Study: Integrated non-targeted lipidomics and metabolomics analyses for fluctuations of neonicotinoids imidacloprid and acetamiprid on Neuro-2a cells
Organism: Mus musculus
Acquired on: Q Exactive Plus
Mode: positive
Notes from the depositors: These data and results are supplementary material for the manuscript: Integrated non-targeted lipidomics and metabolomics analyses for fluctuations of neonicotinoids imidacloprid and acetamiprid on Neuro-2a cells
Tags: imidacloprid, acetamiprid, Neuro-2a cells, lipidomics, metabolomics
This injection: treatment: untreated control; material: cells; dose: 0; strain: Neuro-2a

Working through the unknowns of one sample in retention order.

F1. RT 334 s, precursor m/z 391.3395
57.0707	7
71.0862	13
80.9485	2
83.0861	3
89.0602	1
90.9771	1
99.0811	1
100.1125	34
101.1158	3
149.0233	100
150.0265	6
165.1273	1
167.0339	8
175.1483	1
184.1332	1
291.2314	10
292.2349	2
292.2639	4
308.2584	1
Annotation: Ion formula probably C25H44NO2+. What was isolated is the M+1 isotope of that ion.

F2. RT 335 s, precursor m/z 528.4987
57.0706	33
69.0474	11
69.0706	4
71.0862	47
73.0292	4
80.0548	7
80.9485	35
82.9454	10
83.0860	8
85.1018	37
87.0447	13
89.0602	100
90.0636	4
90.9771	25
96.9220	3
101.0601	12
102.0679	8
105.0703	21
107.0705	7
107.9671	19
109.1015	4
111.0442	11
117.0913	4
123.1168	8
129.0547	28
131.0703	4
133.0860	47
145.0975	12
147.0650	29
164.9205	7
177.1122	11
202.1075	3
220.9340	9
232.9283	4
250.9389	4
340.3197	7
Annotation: Ion formula probably C32H66NO4+. Another ion of the same compound would help confirm this.
Peaks:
57.0706 = C4H9+
69.0706 = C5H9+
71.0862 = C5H11+
73.0292 = C3H5O2+
83.0860 = C6H11+
85.1018 = C6H13+
87.0447 = C4H7O2+
101.0601 = C5H9O2+
105.0703 = C8H9+
107.0705 = C4H11O3+
111.0442 = C6H7O2+
117.0913 = C6H13O2+
129.0547 = C6H9O3+
147.0650 = C6H11O4+

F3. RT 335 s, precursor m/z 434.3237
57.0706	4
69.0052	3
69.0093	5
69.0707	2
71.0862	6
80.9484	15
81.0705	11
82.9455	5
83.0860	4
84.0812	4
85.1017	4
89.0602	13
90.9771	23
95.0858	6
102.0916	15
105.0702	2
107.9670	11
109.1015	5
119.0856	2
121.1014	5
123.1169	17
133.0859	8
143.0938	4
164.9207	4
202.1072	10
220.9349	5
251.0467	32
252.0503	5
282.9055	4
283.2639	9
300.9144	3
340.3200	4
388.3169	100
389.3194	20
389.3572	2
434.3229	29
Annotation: By mass alone: 109.1015 C8H13+, 102.0916 C5H12NO+, 95.0858 C7H11+, 89.0602 C4H9O2+, 81.0705 C6H9+, 71.0862 C5H11+.

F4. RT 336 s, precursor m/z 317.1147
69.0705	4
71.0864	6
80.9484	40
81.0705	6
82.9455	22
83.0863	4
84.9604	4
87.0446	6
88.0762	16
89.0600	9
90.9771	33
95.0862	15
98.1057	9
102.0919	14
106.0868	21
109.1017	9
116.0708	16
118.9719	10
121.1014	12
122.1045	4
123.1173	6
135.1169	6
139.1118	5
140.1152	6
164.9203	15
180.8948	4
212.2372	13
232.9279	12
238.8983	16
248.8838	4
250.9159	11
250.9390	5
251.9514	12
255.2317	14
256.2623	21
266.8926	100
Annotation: By mass alone: 135.1169 C10H15+, 116.0708 C5H10NO2+, 109.1017 C8H13+, 106.0868 C4H12NO2+, 102.0919 C5H12NO+, 95.0862 C7H11+, 89.0600 C4H9O2+, 88.0762 C4H10NO+, 87.0446 C4H7O2+, 81.0705 C6H9+.

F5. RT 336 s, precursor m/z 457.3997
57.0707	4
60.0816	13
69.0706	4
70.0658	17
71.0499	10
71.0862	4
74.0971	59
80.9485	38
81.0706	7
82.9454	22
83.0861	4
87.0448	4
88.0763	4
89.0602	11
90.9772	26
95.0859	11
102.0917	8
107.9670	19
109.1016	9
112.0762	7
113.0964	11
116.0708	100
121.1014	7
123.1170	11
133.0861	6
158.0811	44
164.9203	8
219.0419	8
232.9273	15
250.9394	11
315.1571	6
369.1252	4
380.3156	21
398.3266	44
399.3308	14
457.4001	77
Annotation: Mass differences fit C3H9N to 398.3266. By mass alone: 133.0861 C6H13O3+, 116.0708 C5H10NO2+, 113.0964 C7H13O+, 112.0762 C6H10NO+, 109.1016 C8H13+, 102.0917 C5H12NO+, 95.0859 C7H11+, 89.0602 C4H9O2+, 81.0706 C6H9+, 74.0971 C4H12N+, 71.0499 C4H7O+, 70.0658 C4H8N+. Possible markers: 70.0658 (proline immonium). Candidate ion formulas, none certain: C26H53N2O4+ 0.37.

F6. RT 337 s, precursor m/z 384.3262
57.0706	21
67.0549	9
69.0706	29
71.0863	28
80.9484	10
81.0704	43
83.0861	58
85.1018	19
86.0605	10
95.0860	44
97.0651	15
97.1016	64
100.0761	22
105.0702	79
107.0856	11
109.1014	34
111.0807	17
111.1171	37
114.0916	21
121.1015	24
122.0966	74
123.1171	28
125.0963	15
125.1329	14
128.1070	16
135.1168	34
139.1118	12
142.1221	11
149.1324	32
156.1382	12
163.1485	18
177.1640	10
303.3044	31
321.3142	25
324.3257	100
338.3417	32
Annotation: Ion formula C26H42NO+; adduct and structure open. This scan alone may not settle the call.
Peaks:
57.0706 = C4H9+
67.0549 = C5H7+
69.0706 = C5H9+
71.0863 = C5H11+
81.0704 = C6H9+
83.0861 = C6H11+
85.1018 = C6H13+
86.0605 = C4H8NO+
95.0860 = C7H11+
97.0651 = C6H9O+
97.1016 = C7H13+
100.0761 = C5H10NO+
105.0702 = C8H9+
107.0856 = C8H11+
109.1014 = C8H13+
111.0807 = C7H11O+
111.1171 = C8H15+
114.0916 = C6H12NO+
122.0966 = C8H12N+
125.0963 = C8H13O+
125.1329 = C9H17+
128.1070 = C7H14NO+
135.1168 = C10H15+
139.1118 = C9H15O+
142.1221 = C8H16NO+
149.1324 = C11H17+
156.1382 = C9H18NO+
163.1485 = C12H19+
177.1640 = C13H21+
303.3044 = C22H39+ loss of C4H3NO

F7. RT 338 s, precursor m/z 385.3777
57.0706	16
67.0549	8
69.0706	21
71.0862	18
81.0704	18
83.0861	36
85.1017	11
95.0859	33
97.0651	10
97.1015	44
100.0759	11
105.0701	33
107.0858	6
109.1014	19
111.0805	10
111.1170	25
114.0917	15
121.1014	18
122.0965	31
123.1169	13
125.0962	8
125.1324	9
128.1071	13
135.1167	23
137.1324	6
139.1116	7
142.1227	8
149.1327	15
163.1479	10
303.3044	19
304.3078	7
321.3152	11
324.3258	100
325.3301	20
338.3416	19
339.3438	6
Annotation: By mass alone: 149.1327 C11H17+, 142.1227 C8H16NO+, 137.1324 C10H17+, 135.1167 C10H15+, 128.1071 C7H14NO+, 125.1324 C9H17+, 125.0962 C8H13O+, 122.0965 C8H12N+, 114.0917 C6H12NO+, 111.1170 C8H15+, 111.0805 C7H11O+, 109.1014 C8H13+, 107.0858 C8H11+, 105.0701 C8H9+, 100.0759 C5H10NO+, 97.1015 C7H13+, 97.0651 C6H9O+, 95.0859 C7H11+, 85.1017 C6H13+, 83.0861 C6H11+, 81.0704 C6H9+, 71.0862 C5H11+, 69.0706 C5H9+, 67.0549 C5H7+, 57.0706 C4H9+. Candidate ion formulas, none certain: C23H49N2O2+ 0.29.

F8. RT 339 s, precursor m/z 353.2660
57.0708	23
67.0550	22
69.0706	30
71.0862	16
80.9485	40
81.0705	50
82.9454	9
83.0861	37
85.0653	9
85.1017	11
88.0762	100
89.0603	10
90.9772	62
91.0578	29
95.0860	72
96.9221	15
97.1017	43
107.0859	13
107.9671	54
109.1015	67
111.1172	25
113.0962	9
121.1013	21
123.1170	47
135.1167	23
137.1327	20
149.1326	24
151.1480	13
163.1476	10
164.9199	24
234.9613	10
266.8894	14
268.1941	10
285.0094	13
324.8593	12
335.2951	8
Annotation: By mass alone: 151.1480 C11H19+, 149.1326 C11H17+, 137.1327 C10H17+, 135.1167 C10H15+, 113.0962 C7H13O+, 111.1172 C8H15+, 109.1015 C8H13+, 107.0859 C8H11+, 97.1017 C7H13+, 95.0860 C7H11+, 89.0603 C4H9O2+, 88.0762 C4H10NO+, 85.1017 C6H13+, 85.0653 C5H9O+, 83.0861 C6H11+, 81.0705 C6H9+, 71.0862 C5H11+, 69.0706 C5H9+, 67.0550 C5H7+.

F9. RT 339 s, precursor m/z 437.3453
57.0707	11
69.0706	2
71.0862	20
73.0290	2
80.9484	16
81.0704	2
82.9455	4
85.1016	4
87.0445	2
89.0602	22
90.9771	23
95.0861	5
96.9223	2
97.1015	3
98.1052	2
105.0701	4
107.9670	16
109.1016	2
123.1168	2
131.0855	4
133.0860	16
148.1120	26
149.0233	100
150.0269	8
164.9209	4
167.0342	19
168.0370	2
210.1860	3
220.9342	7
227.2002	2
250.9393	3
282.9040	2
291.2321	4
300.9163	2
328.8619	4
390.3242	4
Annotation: By mass alone: 148.1120 C10H14N+, 133.0860 C6H13O3+, 95.0861 C7H11+, 89.0602 C4H9O2+, 71.0862 C5H11+, 57.0707 C4H9+. Possible markers: 133.0860 (polyethylene glycol unit), 89.0602 (polyethylene glycol unit).

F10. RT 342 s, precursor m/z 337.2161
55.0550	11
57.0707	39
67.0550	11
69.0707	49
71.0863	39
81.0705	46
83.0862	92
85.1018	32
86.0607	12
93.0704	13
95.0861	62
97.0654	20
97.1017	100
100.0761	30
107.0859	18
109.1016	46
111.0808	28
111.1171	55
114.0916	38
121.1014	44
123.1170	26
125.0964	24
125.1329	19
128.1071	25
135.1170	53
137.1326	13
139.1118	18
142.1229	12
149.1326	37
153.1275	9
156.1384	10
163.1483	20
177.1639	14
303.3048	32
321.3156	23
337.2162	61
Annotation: By mass alone: 163.1483 C12H19+, 156.1384 C9H18NO+, 153.1275 C10H17O+, 149.1326 C11H17+, 142.1229 C8H16NO+, 139.1118 C9H15O+, 137.1326 C10H17+, 135.1170 C10H15+, 128.1071 C7H14NO+, 125.1329 C9H17+, 125.0964 C8H13O+, 114.0916 C6H12NO+, 111.1171 C8H15+, 111.0808 C7H11O+, 109.1016 C8H13+, 107.0859 C8H11+, 100.0761 C5H10NO+, 97.1017 C7H13+, 97.0654 C6H9O+, 95.0861 C7H11+, 93.0704 C7H9+, 86.0607 C4H8NO+, 85.1018 C6H13+, 83.0862 C6H11+, 81.0705 C6H9+, 71.0863 C5H11+, 69.0707 C5H9+, 67.0550 C5H7+.

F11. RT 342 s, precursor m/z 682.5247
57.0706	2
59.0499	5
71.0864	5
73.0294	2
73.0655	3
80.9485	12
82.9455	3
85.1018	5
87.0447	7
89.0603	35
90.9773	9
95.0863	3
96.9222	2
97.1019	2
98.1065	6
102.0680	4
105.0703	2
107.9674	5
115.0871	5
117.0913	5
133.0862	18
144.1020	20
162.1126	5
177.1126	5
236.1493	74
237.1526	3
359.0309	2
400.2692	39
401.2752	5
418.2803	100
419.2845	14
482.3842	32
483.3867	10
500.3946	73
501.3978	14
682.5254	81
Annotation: Candidate ion formulas, none certain: C39H72NO8+ 0.82. The first would be C39H71NO8 as [M+H]+. Assuming C39H72NO8+: fragments: 500.3946 C28H54NO6+, 482.3842 C28H52NO5+, 418.2803 C21H40NO7+, 400.2692 C21H38NO6+, 236.1493 C10H22NO5+, 162.1126 C7H16NO3+, 144.1020 C7H14NO2+, 117.0913 C6H13O2+, 87.0447 C4H7O2+, 85.1018 C6H13+, 71.0864 C5H11+, 59.0499 C3H7O+.

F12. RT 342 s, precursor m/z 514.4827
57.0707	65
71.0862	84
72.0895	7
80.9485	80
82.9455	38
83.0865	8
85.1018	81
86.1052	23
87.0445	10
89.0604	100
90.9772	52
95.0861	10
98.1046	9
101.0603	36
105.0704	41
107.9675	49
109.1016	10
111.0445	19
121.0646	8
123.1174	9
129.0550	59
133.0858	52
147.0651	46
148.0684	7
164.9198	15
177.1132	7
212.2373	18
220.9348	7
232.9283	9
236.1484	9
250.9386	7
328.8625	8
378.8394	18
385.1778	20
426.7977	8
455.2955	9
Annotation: Ion formula probably C31H64NO4+. This spectrum alone may not be enough to confirm it.
Peaks:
57.0707 = C4H9+
71.0862 = C5H11+
83.0865 = C6H11+
85.1018 = C6H13+
87.0445 = C4H7O2+
95.0861 = C7H11+
101.0603 = C5H9O2+
105.0704 = C8H9+
109.1016 = C8H13+
111.0445 = C6H7O2+
121.0646 = C8H9O+
129.0550 = C6H9O3+
147.0651 = C6H11O4+
212.2373 = C14H30N+

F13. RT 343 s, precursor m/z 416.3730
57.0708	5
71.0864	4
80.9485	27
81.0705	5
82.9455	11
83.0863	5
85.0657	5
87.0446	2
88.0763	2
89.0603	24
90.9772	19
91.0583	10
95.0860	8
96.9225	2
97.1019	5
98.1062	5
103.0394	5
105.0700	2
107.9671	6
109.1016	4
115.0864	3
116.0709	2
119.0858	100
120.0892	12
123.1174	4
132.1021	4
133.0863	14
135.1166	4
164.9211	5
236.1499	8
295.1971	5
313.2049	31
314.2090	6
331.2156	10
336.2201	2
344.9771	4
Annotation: Ion formula probably C24H50NO4+.
Peaks:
57.0708 = C4H9+
71.0864 = C5H11+
81.0705 = C6H9+
83.0863 = C6H11+
85.0657 = C5H9O+
95.0860 = C7H11+
97.1019 = C7H13+
103.0394 = C4H7O3+
109.1016 = C8H13+
119.0858 = C9H11+
132.1021 = C6H14NO2+
135.1166 = C10H15+

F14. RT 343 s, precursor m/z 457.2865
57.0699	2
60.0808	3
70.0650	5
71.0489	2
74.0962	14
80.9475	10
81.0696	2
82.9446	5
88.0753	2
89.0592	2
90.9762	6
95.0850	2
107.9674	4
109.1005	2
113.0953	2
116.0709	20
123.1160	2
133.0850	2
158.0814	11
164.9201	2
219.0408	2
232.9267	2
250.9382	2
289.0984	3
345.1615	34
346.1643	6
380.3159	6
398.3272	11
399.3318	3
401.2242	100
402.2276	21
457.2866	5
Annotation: Mass differences fit C4H8 to 401.2242. By mass alone: 158.0814 C7H12NO3+, 116.0709 C5H10NO2+, 74.0962 C4H12N+.

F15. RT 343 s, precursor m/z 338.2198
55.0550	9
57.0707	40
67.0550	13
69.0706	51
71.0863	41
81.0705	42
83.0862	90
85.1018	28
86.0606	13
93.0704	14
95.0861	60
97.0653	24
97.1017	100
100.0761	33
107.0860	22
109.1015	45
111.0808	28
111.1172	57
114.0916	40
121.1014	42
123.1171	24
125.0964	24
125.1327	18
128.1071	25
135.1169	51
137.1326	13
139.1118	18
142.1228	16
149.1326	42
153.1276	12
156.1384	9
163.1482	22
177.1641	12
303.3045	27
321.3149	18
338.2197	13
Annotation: By mass alone: 163.1482 C12H19+, 156.1384 C9H18NO+, 153.1276 C10H17O+, 149.1326 C11H17+, 142.1228 C8H16NO+, 139.1118 C9H15O+, 137.1326 C10H17+, 135.1169 C10H15+, 128.1071 C7H14NO+, 125.1327 C9H17+, 125.0964 C8H13O+, 114.0916 C6H12NO+, 111.1172 C8H15+, 111.0808 C7H11O+, 109.1015 C8H13+, 107.0860 C8H11+, 100.0761 C5H10NO+, 97.1017 C7H13+, 97.0653 C6H9O+, 95.0861 C7H11+, 93.0704 C7H9+, 86.0606 C4H8NO+, 85.1018 C6H13+, 83.0862 C6H11+, 81.0705 C6H9+, 71.0863 C5H11+, 69.0706 C5H9+, 67.0550 C5H7+, 55.0550 C4H7+.

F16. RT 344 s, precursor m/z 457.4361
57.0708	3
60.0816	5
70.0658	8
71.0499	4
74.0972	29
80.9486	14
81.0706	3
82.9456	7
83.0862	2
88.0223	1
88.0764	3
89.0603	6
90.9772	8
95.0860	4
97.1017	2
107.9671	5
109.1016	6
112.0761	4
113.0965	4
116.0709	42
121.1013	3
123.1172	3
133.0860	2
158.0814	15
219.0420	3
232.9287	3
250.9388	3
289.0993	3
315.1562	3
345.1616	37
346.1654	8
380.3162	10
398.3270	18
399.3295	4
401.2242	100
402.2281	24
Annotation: By mass alone: 158.0814 C7H12NO3+, 116.0709 C5H10NO2+, 109.1016 C8H13+, 89.0603 C4H9O2+, 74.0972 C4H12N+, 70.0658 C4H8N+.
